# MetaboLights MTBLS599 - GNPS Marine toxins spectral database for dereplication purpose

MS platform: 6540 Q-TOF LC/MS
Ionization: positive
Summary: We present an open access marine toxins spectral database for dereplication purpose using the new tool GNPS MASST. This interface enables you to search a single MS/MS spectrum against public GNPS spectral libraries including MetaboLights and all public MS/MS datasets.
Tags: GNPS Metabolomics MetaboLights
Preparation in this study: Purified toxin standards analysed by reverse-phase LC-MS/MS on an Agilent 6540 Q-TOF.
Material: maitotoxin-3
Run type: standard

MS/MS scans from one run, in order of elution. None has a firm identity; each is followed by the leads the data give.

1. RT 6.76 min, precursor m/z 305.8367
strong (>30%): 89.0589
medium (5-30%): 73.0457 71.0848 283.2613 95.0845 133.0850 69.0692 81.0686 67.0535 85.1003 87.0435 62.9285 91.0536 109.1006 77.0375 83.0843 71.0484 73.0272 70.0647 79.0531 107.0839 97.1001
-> Reads as siloxane background ion. This scan alone may not settle the call. Estimated probability 0.89.

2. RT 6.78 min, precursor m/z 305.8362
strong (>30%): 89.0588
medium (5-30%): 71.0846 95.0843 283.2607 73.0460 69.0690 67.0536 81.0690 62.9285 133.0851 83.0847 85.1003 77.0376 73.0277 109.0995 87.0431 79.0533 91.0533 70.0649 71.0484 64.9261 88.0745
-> Reads as siloxane background ion. This scan alone may not settle the call. Estimated probability 0.89.

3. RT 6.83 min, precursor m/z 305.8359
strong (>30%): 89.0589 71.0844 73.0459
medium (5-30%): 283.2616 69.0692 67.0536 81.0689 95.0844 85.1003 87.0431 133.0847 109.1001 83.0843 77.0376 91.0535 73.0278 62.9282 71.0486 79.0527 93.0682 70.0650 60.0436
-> Reads as siloxane background ion. This scan alone may not settle the call. Estimated probability 0.90.

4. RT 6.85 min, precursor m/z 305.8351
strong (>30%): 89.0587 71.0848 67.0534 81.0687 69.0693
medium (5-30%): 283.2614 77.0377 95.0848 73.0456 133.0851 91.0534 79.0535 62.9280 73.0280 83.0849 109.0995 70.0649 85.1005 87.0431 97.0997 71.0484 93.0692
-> Reads as siloxane background ion. This scan alone may not settle the call. Estimated probability 0.92.

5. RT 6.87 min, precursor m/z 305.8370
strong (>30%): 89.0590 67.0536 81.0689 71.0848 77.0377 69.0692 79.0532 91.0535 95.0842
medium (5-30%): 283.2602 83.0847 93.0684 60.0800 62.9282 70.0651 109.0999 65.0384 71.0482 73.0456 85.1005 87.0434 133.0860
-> Reads as siloxane background ion. This scan alone may not settle the call. Estimated probability 0.90.

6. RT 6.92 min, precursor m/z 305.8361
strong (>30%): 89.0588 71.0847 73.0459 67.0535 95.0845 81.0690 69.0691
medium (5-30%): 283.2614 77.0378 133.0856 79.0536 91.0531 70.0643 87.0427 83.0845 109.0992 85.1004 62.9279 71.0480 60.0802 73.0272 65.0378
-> Reads as siloxane background ion. This scan alone may not settle the call. Estimated probability 0.93.

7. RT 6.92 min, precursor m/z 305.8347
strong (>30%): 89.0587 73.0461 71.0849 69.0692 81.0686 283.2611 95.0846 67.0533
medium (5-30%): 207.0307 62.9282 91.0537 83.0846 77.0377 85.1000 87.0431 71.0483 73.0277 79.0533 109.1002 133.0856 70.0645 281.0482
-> Reads as siloxane background ion. This scan alone may not settle the call. Estimated probability 0.93.

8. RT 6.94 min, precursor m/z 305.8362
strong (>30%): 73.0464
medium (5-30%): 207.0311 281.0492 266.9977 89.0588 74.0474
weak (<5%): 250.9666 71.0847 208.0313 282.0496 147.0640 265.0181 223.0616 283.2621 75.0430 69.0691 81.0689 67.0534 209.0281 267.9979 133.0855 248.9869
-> Reads as siloxane background ion. Estimated probability 0.95.

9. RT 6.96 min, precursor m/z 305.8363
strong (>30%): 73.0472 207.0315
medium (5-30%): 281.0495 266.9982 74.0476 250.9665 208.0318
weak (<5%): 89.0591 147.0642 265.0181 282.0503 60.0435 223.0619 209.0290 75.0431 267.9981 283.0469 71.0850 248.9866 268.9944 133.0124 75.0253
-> Reads as siloxane background ion. Estimated probability 0.95.

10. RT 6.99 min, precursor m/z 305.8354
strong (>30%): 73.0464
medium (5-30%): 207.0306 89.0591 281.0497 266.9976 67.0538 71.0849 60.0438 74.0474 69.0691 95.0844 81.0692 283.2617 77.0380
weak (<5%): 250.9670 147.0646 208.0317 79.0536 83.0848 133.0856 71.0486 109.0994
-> Reads as siloxane background ion. Estimated probability 0.95.

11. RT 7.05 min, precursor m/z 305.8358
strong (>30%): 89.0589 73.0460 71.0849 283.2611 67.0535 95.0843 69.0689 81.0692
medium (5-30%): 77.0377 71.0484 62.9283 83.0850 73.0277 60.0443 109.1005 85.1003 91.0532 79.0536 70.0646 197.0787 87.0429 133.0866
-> Reads as siloxane background ion. This scan alone may not settle the call. Estimated probability 0.92.

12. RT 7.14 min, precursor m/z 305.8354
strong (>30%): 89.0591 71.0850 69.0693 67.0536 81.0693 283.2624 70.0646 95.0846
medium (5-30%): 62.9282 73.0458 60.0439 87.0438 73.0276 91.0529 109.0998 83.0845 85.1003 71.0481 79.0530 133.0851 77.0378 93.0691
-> Reads as siloxane background ion. This scan alone may not settle the call. Estimated probability 0.92.

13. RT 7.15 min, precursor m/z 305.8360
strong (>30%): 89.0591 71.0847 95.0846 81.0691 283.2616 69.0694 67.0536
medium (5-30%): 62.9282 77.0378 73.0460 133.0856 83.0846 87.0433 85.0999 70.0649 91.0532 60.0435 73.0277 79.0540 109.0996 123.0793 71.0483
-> Reads as siloxane background ion. This scan alone may not settle the call. Estimated probability 0.86.

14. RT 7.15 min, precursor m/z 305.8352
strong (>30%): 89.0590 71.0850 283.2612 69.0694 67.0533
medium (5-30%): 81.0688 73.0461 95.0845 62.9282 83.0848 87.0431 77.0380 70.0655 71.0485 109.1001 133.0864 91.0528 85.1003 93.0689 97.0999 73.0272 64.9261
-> Reads as siloxane background ion. This scan alone may not settle the call. Estimated probability 0.92.

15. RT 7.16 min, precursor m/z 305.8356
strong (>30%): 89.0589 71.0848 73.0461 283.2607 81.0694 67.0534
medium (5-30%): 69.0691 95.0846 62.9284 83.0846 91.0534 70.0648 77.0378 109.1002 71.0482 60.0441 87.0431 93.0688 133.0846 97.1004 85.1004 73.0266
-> Reads as siloxane background ion. This scan alone may not settle the call. Estimated probability 0.89.

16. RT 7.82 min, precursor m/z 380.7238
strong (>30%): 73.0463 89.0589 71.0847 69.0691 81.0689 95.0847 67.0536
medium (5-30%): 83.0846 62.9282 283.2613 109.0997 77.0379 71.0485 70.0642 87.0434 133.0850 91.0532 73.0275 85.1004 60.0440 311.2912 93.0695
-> Reads as siloxane background ion. This scan alone may not settle the call. Estimated probability 0.92.

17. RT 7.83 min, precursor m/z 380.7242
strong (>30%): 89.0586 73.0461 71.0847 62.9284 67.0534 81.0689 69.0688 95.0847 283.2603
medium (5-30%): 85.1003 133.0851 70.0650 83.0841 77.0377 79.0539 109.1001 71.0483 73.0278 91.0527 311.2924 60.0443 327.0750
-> Reads as siloxane background ion. This scan alone may not settle the call. Estimated probability 0.93.

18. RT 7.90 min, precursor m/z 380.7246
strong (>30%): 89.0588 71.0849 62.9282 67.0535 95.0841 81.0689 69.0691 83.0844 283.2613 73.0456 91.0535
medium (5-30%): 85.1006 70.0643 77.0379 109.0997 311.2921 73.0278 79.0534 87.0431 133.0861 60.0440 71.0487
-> Reads as siloxane background ion. This scan alone may not settle the call. Estimated probability 0.93.

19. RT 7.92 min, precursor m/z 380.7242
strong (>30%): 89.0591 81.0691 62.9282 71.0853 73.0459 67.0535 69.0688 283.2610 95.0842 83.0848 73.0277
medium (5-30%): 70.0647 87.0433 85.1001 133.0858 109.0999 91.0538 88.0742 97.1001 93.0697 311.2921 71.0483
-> Reads as siloxane background ion. This scan alone may not settle the call. Estimated probability 0.93.

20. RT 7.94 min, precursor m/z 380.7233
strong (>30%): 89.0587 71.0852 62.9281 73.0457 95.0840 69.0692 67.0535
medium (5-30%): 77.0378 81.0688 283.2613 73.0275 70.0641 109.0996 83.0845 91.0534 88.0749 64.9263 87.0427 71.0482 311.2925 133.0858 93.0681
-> Reads as siloxane background ion. This scan alone may not settle the call. Estimated probability 0.93.

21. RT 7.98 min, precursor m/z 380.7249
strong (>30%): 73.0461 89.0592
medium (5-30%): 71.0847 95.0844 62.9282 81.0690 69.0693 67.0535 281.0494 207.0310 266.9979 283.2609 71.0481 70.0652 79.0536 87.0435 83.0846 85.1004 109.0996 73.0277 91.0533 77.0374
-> Reads as siloxane background ion. This scan alone may not settle the call. Estimated probability 0.93.

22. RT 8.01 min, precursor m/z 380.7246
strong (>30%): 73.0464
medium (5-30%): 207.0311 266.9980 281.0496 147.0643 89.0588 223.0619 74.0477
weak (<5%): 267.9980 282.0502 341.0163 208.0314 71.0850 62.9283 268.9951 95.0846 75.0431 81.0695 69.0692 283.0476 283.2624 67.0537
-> Reads as siloxane background ion. Estimated probability 0.95.
